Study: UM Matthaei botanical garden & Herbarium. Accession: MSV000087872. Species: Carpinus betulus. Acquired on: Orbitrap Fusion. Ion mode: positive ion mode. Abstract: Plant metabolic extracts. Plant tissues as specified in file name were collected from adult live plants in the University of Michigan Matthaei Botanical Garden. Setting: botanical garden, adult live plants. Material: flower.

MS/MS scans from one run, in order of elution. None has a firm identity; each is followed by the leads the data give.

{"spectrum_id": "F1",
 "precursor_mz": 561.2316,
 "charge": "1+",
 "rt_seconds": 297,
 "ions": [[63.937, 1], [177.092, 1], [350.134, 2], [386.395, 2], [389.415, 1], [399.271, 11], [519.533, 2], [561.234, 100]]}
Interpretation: Tentative composition C29H37O11+. This scan alone may not settle the call.

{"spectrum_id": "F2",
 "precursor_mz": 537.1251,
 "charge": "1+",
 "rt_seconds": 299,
 "ions": [[53.039, 2], [69.034, 7, "C4H5O+"], [81.034, 43, "C5H5O+"], [85.029, 7, "C4H5O2+"], [97.029, 2, "C5H5O2+"], [99.045, 7, "C5H7O2+"], [109.029, 61, "C6H5O2+"], [127.039, 14, "C6H7O3+"], [145.049, 2], [153.018, 1], [167.070, 1], [217.013, 2], [219.029, 6, "C11H7O5+"], [235.024, 36, "C11H7O6+"], [245.008, 8], [247.023, 3, "C12H7O6+"], [263.019, 21, "C12H7O7+"], [273.003, 9], [275.019, 4, "C13H7O7+"], [291.014, 20, "C13H7O8+"], [301.000, 3], [303.014, 2], [305.029, 1], [319.009, 21], [361.020, 2], [375.072, 3, "C18H15O9+"], [393.082, 16, "C18H17O10+"], [417.047, 2], [445.040, 11], [463.042, 6], [537.124, 100, "C24H25O14+ precursor"]]}
Interpretation: Tentative composition C24H25O14+. (p = 0.81)

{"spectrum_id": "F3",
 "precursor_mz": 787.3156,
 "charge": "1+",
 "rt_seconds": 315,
 "ions": [[90.962, 3], [115.155, 3], [153.019, 17, "C7H5O4+"], [188.868, 3], [277.034, 12, "C13H9O7+"], [334.083, 3], [334.117, 4, "C19H19NaO4+•"], [334.149, 4], [355.115, 9, "C18H20NaO6+"], [379.135, 15, "C17H24NaO8+"], [576.219, 17], [589.768, 4], [630.862, 3], [670.346, 6], [746.351, 4], [787.314, 100, "C38H52NaO16+ precursor"]]}
Interpretation: Tentative composition C38H52NaO16+. (p = 0.77)

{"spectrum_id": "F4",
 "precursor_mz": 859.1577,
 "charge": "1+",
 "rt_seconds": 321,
 "ions": [[67.031, 2], [79.958, 2], [81.034, 33, "C5H5O+"], [109.029, 47, "C6H5O2+"], [127.039, 9, "C6H7O3+"], [181.050, 4, "C9H9O4+"], [203.034, 10, "C11H7O4+"], [219.030, 5, "C11H7O5+"], [221.008, 100], [223.023, 3], [231.029, 6, "C12H7O5+"], [233.009, 3], [239.017, 6], [247.024, 19, "C12H7O6+"], [259.023, 17, "C13H7O6+"], [265.034, 6, "C12H9O7+"], [275.019, 48, "C13H7O7+"], [277.034, 42, "C13H9O7+"], [277.070, 15, "C14H13O6+"], [293.030, 27, "C13H9O8+"], [303.014, 51], [317.716, 3], [321.024, 57, "C14H9O9+"], [339.035, 43, "C14H11O10+"], [373.053, 4], [384.218, 3], [395.098, 5, "C18H19O10+"], [401.048, 3], [447.057, 7, "C20H15O12+"], [465.065, 6, "C20H17O13+"], [585.880, 3], [747.373, 6], [767.054, 3], [859.155, 15, "C38H35O23+ precursor"]]}
Interpretation: Tentative composition C38H35O23+. (p = 0.59)

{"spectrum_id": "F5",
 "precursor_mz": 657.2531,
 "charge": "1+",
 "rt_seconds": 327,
 "ions": [[96.934, 4], [131.081, 4], [189.053, 5, "C9H10NaO3+"], [334.060, 6], [334.095, 8], [340.034, 5], [413.156, 10, "C21H26NaO7+"], [427.172, 16, "C22H28NaO7+"], [446.155, 23, "C21H27NaO9+•"], [495.131, 6], [657.253, 100, "C32H42NaO13+ precursor"]]}
Interpretation: Tentative composition C32H42NaO13+. This scan alone may not settle the call. (p = 0.78)

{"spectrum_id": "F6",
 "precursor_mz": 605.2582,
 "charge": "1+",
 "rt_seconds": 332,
 "ions": [[82.935, 5], [153.019, 7, "C7H5O4+"], [179.192, 5], [238.770, 5], [296.304, 7], [334.102, 6, "C15H19NaO7+•"], [334.138, 15, "C16H23NaO6+•"], [334.186, 6], [443.203, 16, "C23H32NaO7+"], [533.382, 5], [605.258, 100, "C29H42NaO12+ precursor"]]}
Interpretation: Tentative composition C29H42NaO12+. This scan alone may not settle the call. (p = 0.81)

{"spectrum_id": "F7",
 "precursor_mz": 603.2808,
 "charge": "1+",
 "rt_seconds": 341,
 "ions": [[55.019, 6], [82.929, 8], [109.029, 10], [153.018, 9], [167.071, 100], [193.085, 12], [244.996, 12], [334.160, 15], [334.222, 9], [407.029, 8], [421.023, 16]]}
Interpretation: Fragments with one fitting formula: 109.029 C6H5O2+, 55.019 C3H3O+. No confident formula. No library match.

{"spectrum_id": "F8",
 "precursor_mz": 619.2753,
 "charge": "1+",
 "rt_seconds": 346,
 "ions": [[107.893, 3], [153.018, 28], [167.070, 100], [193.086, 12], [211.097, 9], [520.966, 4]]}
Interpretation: Ranked ion formulas (unconfirmed): C32H43O12+ (score 0.63, explains 86%). If right, neutral C32H42O12, [M+H]+. Assuming C32H43O12+: peaks explained: 211.097 C11H15O4+, 193.086 C11H13O3+, 167.070 C9H11O3+, 153.018 C7H5O4+. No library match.

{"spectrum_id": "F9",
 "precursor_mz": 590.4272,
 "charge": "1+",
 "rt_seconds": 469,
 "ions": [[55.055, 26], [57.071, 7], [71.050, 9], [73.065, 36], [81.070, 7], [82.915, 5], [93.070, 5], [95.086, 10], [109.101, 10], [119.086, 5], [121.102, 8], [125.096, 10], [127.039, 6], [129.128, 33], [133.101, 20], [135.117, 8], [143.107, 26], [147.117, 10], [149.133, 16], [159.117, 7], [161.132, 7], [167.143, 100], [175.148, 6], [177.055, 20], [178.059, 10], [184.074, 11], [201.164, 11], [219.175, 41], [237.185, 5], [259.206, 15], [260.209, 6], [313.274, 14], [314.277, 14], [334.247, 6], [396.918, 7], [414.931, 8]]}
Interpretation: Ranked ion formulas (unconfirmed): C31H60NO9+ (score 0.68, explains 92%). Assuming C31H60NO9+: fragment formulas: 313.274 C19H37O3+, 259.206 C18H27O+, 237.185 C15H25O2+, 219.175 C15H23O+, 201.164 C15H21+, 177.055 C10H9O3+, 175.148 C13H19+, 167.143 C11H19O+, 161.132 C12H17+, 159.117 C12H15+, 149.133 C11H17+, 147.117 C11H15+, 143.107 C8H15O2+, 135.117 C10H15+, 133.101 C10H13+, 129.128 C8H17O+, 127.039 C6H7O3+, 125.096 C8H13O+, 121.102 C9H13+, 119.086 C9H11+, 109.101 C8H13+, 95.086 C7H11+, 93.070 C7H9+, 81.070 C6H9+, 73.065 C4H9O+, 71.050 C4H7O+, 57.071 C4H9+, 55.055 C4H7+. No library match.

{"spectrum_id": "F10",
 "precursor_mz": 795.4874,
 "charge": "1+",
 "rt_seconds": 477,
 "ions": [[69.045, 2], [95.050, 2], [157.050, 1], [184.073, 2], [213.075, 2], [347.331, 2], [461.331, 2], [533.422, 4, "C33H57O5+"], [555.403, 9, "C33H56NaO5+"], [615.424, 37, "C35H60NaO7+"], [675.324, 1], [675.444, 53], [735.466, 58, "C39H68NaO11+ loss of C2H4O2"], [795.487, 100, "C41H72NaO13+ precursor"]]}
Interpretation: Ion C41H72NaO13+, likely [M+Na]+ of C41H72O13; structure open. (p = 0.85)

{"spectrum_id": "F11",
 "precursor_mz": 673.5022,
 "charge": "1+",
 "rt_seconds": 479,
 "ions": [[95.086, 1], [333.204, 24, "C18H30NaO4+"], [341.305, 2, "C21H41O3+"], [389.230, 19, "C21H34NaO5+"], [673.503, 100, "C39H70NaO7+ precursor"]]}
Interpretation: Tentative composition C39H70NaO7+. (p = 0.67)

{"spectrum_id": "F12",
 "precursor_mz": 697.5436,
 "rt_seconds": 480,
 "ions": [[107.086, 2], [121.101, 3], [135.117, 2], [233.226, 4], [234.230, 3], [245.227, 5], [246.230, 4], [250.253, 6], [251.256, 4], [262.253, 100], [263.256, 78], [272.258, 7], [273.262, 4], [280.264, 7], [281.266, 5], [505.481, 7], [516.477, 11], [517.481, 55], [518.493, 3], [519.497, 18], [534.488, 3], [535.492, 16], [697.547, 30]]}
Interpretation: Probably HexCer 34:3;O2, C40H73NO8, as [M+H]+. What was isolated is the M+1 isotope of that ion. (p = 0.87)

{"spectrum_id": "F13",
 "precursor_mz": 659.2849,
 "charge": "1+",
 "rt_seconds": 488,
 "ions": [[56.999, 1], [81.034, 1, "C5H5O+"], [81.070, 1, "C6H9+"], [82.916, 1], [82.921, 1], [83.086, 1, "C6H11+"], [95.086, 1, "C7H11+"], [145.101, 1, "C11H13+"], [173.010, 1], [177.088, 1, "C9H14NaO2+"], [193.120, 1, "C10H18NaO2+"], [199.791, 1], [347.182, 1], [349.198, 3, "C18H30NaO5+"], [405.226, 2], [509.197, 1], [527.205, 4, "C31H28N4NaO3+"], [539.370, 2], [541.221, 1, "C32H30N4NaO3+"], [542.229, 7], [573.242, 1, "C36H33N2O5+ loss of CH7N2NaO"], [585.250, 1], [599.391, 3], [627.257, 2, "C36H36N4NaO5+ loss of CH4O"], [628.267, 12, "C36H37N4NaO5+•"], [629.275, 5, "C36H38N4NaO5+ loss of CH2O"], [659.285, 100, "C37H40N4NaO6+ precursor"]]}
Interpretation: Ion C37H40N4NaO6+, likely [M+Na]+ of C37H40N4O6; structure open. Likely class: Tetrapyrroles and derivatives. Another ion of the same compound would help confirm this. (p = 0.80)

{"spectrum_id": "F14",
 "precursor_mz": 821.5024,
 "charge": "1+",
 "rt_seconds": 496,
 "ions": [[95.050, 2], [139.039, 1], [157.049, 1], [373.347, 1], [425.380, 1], [559.437, 4], [581.418, 9, "C35H58NaO5+"], [627.423, 2], [641.439, 32, "C37H62NaO7+"], [701.460, 52], [761.481, 57, "C41H70NaO11+ loss of C2H4O2"], [821.502, 100, "C43H74NaO13+ precursor"]]}
Interpretation: Ion C43H74NaO13+, likely [M+Na]+ of C43H74O13; structure open. (p = 0.80)

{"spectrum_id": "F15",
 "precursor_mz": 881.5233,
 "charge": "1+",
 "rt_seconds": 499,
 "ions": [[90.059, 1], [374.087, 2], [435.959, 2], [458.513, 2], [526.557, 2], [559.435, 4], [581.416, 2], [641.439, 18, "C37H62NaO7+"], [701.460, 34, "C39H66NaO9+"], [761.481, 49], [776.806, 2], [821.501, 63, "C43H74NaO13+ loss of C2H4O2"], [881.523, 100, "C45H78NaO15+ precursor"]]}
Interpretation: Tentative composition C45H78NaO15+. (p = 0.63)

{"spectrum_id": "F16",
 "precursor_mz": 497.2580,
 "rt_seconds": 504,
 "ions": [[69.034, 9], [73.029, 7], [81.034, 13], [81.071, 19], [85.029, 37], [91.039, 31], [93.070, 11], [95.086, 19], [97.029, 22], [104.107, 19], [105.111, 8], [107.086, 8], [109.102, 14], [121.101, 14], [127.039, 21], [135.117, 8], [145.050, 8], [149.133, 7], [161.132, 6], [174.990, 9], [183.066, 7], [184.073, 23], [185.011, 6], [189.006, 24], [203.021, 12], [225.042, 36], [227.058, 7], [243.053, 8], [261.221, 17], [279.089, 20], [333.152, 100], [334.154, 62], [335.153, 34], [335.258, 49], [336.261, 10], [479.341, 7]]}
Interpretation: Fragments with one fitting formula: 161.132 C12H17+, 149.133 C11H17+, 135.117 C10H15+, 127.039 C6H7O3+, 121.101 C9H13+, 109.102 C8H13+, 107.086 C8H11+, 104.107 C5H14NO+, 97.029 C5H5O2+, 95.086 C7H11+, 93.070 C7H9+, 91.039 C3H7O3+, 85.029 C4H5O2+, 81.071 C6H9+, 81.034 C5H5O+, 73.029 C3H5O2+, 69.034 C4H5O+. Possible markers: 104.107 (choline). No confident formula. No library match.

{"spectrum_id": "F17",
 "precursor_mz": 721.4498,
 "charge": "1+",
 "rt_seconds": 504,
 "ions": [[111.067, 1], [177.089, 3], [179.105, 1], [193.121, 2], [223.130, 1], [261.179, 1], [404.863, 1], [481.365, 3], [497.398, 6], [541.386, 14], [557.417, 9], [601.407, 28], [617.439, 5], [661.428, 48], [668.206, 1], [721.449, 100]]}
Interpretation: Neutral losses: C2H4O2 to 661.428, C6H12O6 to 541.386. Ranked ion formulas (unconfirmed): C38H66NaO11+ (score 0.34, explains 82%). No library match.
